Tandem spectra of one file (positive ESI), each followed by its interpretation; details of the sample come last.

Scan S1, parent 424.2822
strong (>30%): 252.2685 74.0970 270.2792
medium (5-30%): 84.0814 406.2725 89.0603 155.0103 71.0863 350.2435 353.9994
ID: Ion C20H43NO6P+, likely [M+H]+ of C20H42NO6P; structure open. Elutes at 9.7 min.
Peaks:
71.0863 C5H11+
74.0970 C4H12N+
84.0814 C5H10N+
89.0603 C4H9O2+
155.0103 C3H8O5P+
252.2685 C17H34N+ (C3H9O6P lost)
270.2792 C17H36NO+ (C3H7O5P lost)
406.2725 C20H41NO5P+ (H2O lost)

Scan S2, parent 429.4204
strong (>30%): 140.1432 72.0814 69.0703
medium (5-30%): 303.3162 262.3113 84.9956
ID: Likely CC(C)=CCNCCCCN(CC=C(C)C)CC1C(C)=CCC2C(C)(C)CCCC12C (C29H52N2, [M+H]+). Elutes at 9.2 min.
Structure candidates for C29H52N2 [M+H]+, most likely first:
71% CC(C)=CCNCCCCN(CC=C(C)C)CC1C(C)=CCC2C(C)(C)CCCC12C
29% not listed
Peaks:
69.0703 C5H9+ (*CC=C(C)C)
72.0814 C4H10N+
140.1432 C9H18N+ (*CCCCNCC=C(C)C)

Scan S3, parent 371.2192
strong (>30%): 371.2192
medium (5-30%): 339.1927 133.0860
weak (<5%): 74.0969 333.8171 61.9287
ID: Ion formula probably C21H32NaO4+. Elutes at 9.1 min.

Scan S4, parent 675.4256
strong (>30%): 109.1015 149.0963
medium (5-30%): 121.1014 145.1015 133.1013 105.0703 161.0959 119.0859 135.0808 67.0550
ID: Tentatively CC(=O)OC1CC(C)(C)C(=C=CC(=CC=CC(C)=CC=CC=C(C)C=CC=C(C)C(=O)CC23OC2(C)CC(O)CC3(C)C)CO)C(C)(O)C1 or a related isomer (C42H58O7, [M+H]+). Elutes at 9.8 min.
Structure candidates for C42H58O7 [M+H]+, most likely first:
26% CC(=O)OC1CC(C)(C)C(=C=CC(=CC=CC(C)=CC=CC=C(C)C=CC=C(C)C(=O)CC23OC2(C)CC(O)CC3(C)C)CO)C(C)(O)C1
4% CC(=O)OC1CC(C)(C)C(=C2OC2C(C)=CC=CC(C)=CC=CC=C(C)C=CC=C(C)C(=O)CC23OC2(C)CC(O)CC3(C)C)C(C)(O)C1
70% not listed
Peaks:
67.0550 C5H7+
105.0703 C8H9+
109.1015 C8H13+
119.0859 C9H11+
121.1014 C9H13+
133.1013 C10H13+
135.0808 C9H11O+
145.1015 C11H13+
149.0963 C10H13O+
161.0959 C11H13O+

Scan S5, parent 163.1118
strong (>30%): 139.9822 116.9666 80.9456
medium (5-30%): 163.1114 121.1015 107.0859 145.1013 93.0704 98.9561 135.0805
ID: Ion formula probably C11H15O+. Some main peaks are unassigned, so the spectrum may be mixed. Elutes at 9.4 min.

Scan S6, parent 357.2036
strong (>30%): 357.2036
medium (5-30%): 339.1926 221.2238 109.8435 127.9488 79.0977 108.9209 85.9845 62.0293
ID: Ion formula probably C20H30NaO4+. Another ion of the same compound would help confirm this. Elutes at 9.2 min.

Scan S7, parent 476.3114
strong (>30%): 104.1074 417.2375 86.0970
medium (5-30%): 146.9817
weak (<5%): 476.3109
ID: Probably LPC O-14:0, C22H48NO6P, as [M+Na]+. Elutes at 9.3 min.
Peaks:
86.0970 C5H12N+
104.1074 C5H14NO+
146.9817 C2H5NaO4P+
476.3109 C22H48NNaO6P+ (precursor)

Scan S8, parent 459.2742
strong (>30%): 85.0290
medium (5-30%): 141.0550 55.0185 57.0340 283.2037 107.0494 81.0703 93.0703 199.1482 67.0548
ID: Ion C27H39O6+, likely [M+H]+ of C27H38O6; structure open. Elutes at 9.5 min.
Peaks:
55.0185 C3H3O+
57.0340 C3H5O+
67.0548 C5H7+
81.0703 C6H9+
85.0290 C4H5O2+
93.0703 C7H9+
107.0494 C7H7O+
141.0550 C7H9O3+
199.1482 C15H19+

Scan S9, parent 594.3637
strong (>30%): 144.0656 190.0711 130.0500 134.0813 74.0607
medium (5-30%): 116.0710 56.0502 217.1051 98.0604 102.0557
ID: Low-mass fragments fit 144.0656 C6H10NO3+, 134.0813 C5H12NO3+, 130.0500 C5H8NO3+, 116.0710 C5H10NO2+, 102.0557 C4H8NO2+, 98.0604 C5H8NO+, 74.0607 C3H8NO+. Ranked ion formulas (unconfirmed): C32H52NO9+ 0.80. Elutes at 9.6 min.

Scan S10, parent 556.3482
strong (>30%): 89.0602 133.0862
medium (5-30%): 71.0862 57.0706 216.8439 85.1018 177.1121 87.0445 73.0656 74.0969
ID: Ion formula probably C29H50NO9+. This scan alone may not settle the call. Elutes at 9.6 min.
Peaks:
57.0706 C4H9+
71.0862 C5H11+
73.0656 C4H9O+
74.0969 C4H12N+
85.1018 C6H13+
87.0445 C4H7O2+
89.0602 C4H9O2+
133.0862 C6H13O3+
177.1121 C8H17O4+

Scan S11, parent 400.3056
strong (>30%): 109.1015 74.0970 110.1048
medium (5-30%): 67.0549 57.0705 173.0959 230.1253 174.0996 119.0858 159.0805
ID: Ion formula probably C22H42NO5+. Elutes at 9.6 min.
Structure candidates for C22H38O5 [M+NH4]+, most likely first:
7% misoprostol, CCCCC(C)(O)CC=CC1C(O)CC(=O)C1CCCCCCC(=O)OC
3% 15(R)-15-methyl Prostaglandin F2-alpha methyl ester, CCCCCC(C)(O)C=CC1C(O)CC(O)C1CC=CCCCC(=O)OC
90% not listed
Peaks:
57.0705 C4H9+
67.0549 C5H7+
74.0970 C4H12N+
109.1015 C8H13+
119.0858 C9H11+
159.0805 C11H11O+
173.0959 C12H13O+

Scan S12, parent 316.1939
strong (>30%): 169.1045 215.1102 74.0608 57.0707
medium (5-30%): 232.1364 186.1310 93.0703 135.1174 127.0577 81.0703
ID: Ion C16H30NO3S+, likely [M+H]+ of C16H29NO3S; structure open. Elutes at 9.5 min.
Peaks:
57.0707 C4H9+
74.0608 C3H8NO+
81.0703 C6H9+
93.0703 C7H9+
127.0577 C7H11S+ (C9H19NO3 lost)
135.1174 C10H15+ (C6H15NO3S lost)
169.1045 C10H17S+ (C6H13NO3 lost)
186.1310 C10H20NS+ (C6H10O3 lost)
215.1102 C11H19O2S+ (C5H11NO lost)
232.1364 C11H22NO2S+ (C5H8O lost)

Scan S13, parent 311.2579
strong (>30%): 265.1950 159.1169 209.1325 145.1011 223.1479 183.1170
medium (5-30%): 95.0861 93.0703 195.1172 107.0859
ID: Composition C19H35O3+; not identified further. This scan alone may not settle the call. Elutes at 9.2 min.

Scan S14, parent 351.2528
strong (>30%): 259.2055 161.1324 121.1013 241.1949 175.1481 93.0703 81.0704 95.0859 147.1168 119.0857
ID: Ion C21H35O4+, likely [M+H]+ of C21H34O4; structure open. Elutes at 9.3 min.
Peaks:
81.0704 C6H9+
93.0703 C7H9+
95.0859 C7H11+
119.0857 C9H11+
121.1013 C9H13+
147.1168 C11H15+
161.1324 C12H17+ (C9H18O4 lost)
175.1481 C13H19+ (C8H16O4 lost)
241.1949 C18H25+ (C3H10O4 lost)
259.2055 C18H27O+ (C3H8O3 lost)

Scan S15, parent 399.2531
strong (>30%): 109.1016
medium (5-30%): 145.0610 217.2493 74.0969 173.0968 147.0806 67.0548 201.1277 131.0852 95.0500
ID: Ion formula probably C25H35O4+. Elutes at 9.8 min.
Peaks:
67.0548 C5H7+
95.0500 C6H7O+
109.1016 C8H13+
131.0852 C10H11+
147.0806 C10H11O+
173.0968 C12H13O+
201.1277 C14H17O+ (C11H18O3 lost)

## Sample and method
Source given for the study: environmental samples
Mass spectrometer: Q Exactive HF
Preparation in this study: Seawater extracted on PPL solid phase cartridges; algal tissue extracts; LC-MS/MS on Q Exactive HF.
Material: algal tissue extract
Setting: kelp forest site 1
Title: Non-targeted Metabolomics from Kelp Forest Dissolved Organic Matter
